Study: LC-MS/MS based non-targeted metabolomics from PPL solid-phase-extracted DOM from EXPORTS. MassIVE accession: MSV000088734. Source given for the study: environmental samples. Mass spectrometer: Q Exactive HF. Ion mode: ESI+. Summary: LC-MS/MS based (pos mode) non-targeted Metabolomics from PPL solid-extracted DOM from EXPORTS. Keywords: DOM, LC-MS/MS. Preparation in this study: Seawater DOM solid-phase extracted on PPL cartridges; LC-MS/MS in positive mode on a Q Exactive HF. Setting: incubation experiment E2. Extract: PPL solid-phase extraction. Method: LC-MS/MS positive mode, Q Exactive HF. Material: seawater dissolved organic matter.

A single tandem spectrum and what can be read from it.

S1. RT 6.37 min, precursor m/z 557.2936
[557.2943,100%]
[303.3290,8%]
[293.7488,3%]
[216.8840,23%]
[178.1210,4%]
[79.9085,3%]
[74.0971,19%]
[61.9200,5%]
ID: Ion formula C26H46NaO11+; adduct and structure open. This ion alone may not settle the call.
